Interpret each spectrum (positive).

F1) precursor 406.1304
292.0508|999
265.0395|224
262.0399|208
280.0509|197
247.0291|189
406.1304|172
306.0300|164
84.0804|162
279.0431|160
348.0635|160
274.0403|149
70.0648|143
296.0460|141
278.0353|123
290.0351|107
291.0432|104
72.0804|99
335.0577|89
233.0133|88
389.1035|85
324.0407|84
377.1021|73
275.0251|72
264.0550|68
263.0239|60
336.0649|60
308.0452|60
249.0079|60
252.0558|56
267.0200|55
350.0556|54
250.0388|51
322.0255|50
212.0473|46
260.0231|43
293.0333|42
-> Low-mass fragments fit 84.0804 C5H10N+, 72.0804 C4H10N+, 70.0648 C4H8N+. Often a marker: 84.0804 (lysine or pipecolate immonium); isomers are possible. Eluted at 245 s.

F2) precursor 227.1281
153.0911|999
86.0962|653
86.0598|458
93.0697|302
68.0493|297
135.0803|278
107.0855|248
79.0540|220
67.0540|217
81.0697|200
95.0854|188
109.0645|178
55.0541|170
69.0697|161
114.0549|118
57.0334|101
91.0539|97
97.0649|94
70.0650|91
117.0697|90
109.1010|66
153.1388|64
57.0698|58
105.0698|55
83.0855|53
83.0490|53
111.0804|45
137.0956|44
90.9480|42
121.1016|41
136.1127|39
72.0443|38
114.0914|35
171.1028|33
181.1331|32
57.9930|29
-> Precursor loses C5H8O4 to 95.0854, C6H10O4 to 81.0697. Low-mass fragments fit 135.0803 C9H11O+, 107.0855 C8H11+, 93.0697 C7H9+, 86.0962 C5H12N+, 68.0493 C4H6N+. Often a marker: 86.0962 (leucine or isoleucine immonium); isomers are possible. Eluted at 245 s.

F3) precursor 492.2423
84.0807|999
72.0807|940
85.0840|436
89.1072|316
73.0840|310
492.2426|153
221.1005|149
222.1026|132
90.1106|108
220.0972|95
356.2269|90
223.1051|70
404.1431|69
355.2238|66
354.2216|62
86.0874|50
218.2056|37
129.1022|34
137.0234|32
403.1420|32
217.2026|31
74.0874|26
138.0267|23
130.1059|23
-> Low-mass fragments fit 89.1072 C4H13N2+, 84.0807 C5H10N+, 72.0807 C4H10N+. Often a marker: 84.0807 (lysine or pipecolate immonium); isomers are possible. Eluted at 246 s.

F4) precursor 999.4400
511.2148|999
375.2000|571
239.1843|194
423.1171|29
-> C48H64N8NaO14+; most likely C24H32N4O7 as [2M+Na]+. No structure assigned. Another ion of the same compound would help confirm this. Estimated probability 0.70. Eluted at 247 s.

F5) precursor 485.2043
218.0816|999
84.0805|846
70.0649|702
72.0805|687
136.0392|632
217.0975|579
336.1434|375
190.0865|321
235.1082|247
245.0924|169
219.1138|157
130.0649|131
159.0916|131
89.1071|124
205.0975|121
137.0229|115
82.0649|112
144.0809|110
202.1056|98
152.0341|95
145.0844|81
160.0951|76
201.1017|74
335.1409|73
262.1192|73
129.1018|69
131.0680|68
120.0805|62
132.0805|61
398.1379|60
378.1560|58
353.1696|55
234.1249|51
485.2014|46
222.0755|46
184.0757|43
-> Low-mass fragments fit 159.0916 C10H11N2+, 130.0649 C9H8N+, 84.0805 C5H10N+, 72.0805 C4H10N+, 70.0649 C4H8N+. Often a marker: 84.0805 (lysine or pipecolate immonium), 70.0649 (proline immonium); isomers are possible. Eluted at 247 s.

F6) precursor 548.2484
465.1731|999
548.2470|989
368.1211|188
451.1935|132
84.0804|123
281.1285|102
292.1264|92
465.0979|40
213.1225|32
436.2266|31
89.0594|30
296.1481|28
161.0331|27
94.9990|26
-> Low-mass fragments fit 84.0804 C5H10N+. Eluted at 249 s.

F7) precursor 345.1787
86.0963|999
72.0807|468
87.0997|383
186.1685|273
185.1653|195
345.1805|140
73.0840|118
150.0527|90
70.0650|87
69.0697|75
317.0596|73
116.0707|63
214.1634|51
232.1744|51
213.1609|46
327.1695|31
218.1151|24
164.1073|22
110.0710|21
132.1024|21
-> Low-mass fragments fit 116.0707 C5H10NO2+, 86.0963 C5H12N+, 72.0807 C4H10N+, 70.0650 C4H8N+, 69.0697 C5H9+. Often a marker: 86.0963 (leucine or isoleucine immonium); isomers are possible. Eluted at 249 s.

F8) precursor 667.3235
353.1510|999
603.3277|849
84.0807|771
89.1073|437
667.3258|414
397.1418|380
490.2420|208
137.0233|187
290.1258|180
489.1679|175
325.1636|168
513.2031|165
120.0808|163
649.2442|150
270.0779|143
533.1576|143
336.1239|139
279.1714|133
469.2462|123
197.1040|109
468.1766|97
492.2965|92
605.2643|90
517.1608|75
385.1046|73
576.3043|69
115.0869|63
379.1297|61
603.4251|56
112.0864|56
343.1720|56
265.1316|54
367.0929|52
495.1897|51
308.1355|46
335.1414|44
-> Low-mass fragments fit 120.0808 C8H10N+, 115.0869 C5H11N2O+, 112.0864 C5H10N3+, 89.1073 C4H13N2+, 84.0807 C5H10N+. Often a marker: 120.0808 (phenylalanine immonium), 84.0807 (lysine or pipecolate immonium); isomers are possible. Eluted at 250 s.

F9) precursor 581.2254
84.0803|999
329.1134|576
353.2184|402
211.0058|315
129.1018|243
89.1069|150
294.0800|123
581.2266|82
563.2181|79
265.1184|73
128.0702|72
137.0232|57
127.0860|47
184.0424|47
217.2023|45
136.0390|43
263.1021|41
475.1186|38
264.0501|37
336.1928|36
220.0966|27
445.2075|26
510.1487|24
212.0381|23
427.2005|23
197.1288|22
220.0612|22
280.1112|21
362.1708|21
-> Formula candidates: C27H30FN8O6+ 0.80; C27H32F3N4O7+ 0.11; C27H35F2N4O6S+ 0.08. The first would be C27H29FN8O6 as [M+H]+. Assuming C27H30FN8O6+: peaks explained: 563.2181 C27H28FN8O5+, 129.1018 C6H13N2O+, 89.1069 C4H13N2+, 84.0803 C5H10N+. Eluted at 252 s.

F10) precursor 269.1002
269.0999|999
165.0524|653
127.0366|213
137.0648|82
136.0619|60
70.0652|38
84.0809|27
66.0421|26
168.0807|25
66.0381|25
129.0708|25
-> Tentative composition C11H18NaO6+. Estimated probability 0.69. Eluted at 253 s.

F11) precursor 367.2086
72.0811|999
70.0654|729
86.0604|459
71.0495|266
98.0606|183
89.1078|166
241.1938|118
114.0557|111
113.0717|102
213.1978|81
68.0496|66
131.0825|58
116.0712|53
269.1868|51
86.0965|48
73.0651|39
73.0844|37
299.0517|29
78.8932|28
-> Low-mass fragments fit 98.0606 C5H8NO+, 86.0604 C4H8NO+, 72.0811 C4H10N+, 71.0495 C4H7O+, 70.0654 C4H8N+. Often a marker: 70.0654 (proline immonium); isomers are possible. Formula candidates: C15H31N2O8+ 0.29. Eluted at 254 s.

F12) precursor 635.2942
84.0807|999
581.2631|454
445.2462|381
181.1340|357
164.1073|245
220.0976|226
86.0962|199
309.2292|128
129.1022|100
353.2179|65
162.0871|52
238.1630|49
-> Precursor loses 3 H2O to 581.2631. Low-mass fragments fit 164.1073 C10H14NO+, 129.1022 C6H13N2O+, 86.0962 C5H12N+, 84.0807 C5H10N+. Often a marker: 86.0962 (leucine or isoleucine immonium), 84.0807 (lysine or pipecolate immonium); isomers are possible. Eluted at 256 s.

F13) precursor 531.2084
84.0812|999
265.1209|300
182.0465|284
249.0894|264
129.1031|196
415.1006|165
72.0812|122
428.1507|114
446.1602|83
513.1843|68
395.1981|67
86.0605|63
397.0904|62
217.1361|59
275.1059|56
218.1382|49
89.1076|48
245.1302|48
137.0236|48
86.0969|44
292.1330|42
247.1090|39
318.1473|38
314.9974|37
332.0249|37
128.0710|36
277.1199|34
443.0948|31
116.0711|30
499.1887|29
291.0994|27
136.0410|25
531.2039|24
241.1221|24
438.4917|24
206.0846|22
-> Low-mass fragments fit 86.0605 C4H8NO+, 84.0812 C5H10N+, 72.0812 C4H10N+. Often a marker: 84.0812 (lysine or pipecolate immonium); isomers are possible. Eluted at 257 s.

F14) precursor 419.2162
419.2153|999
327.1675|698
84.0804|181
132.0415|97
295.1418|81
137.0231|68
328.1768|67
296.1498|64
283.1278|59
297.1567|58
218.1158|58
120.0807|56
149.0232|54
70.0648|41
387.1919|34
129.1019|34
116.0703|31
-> Low-mass fragments fit 120.0807 C8H10N+, 84.0804 C5H10N+, 70.0648 C4H8N+. Often a marker: 84.0804 (lysine or pipecolate immonium); isomers are possible. Formula candidates: C20H32N2NaO6+ 0.13. Eluted at 258 s.

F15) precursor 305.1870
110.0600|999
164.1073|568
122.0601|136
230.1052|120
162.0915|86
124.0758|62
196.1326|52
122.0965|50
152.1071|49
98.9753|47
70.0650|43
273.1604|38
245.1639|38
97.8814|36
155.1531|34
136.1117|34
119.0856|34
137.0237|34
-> Formula candidates: C17H25N2O3+ 0.75. The first would be C17H24N2O3 as [M+H]+. Assuming C17H25N2O3+: fragment formulas: 164.1073 C10H14NO+, 162.0915 C10H12NO+, 122.0601 C7H8NO+, 110.0600 C6H8NO+. Eluted at 259 s.

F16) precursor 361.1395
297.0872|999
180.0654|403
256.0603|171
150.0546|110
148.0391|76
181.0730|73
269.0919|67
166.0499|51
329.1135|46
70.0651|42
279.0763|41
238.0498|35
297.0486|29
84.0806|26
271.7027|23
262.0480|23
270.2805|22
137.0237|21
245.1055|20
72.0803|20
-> Fragment formulas: 297.0872 C16H13N2O4+, 269.0919 C15H13N2O3+, 256.0603 C14H10NO4+, 180.0654 C9H10NO3+, 150.0546 C8H8NO2+, 148.0391 C8H6NO2+. Tentative composition C18H21N2O6+. Estimated probability 0.69. Eluted at 260 s.

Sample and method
Organism or sample type: Burkholderia
MS platform: Orbitrap ID-X
Study design: Lasso peptide biosynthetic gene clusters were expressed in heterologous hosts (Burkholderia, Escherichia coli, Streptomyces coelicolor). Cultures were grown in different media and extracted with several methods, with empty-vector strains as controls.
Extract: butanol
Medium: M9
Method: Orbitrap ID-X LC-MS/MS
Project: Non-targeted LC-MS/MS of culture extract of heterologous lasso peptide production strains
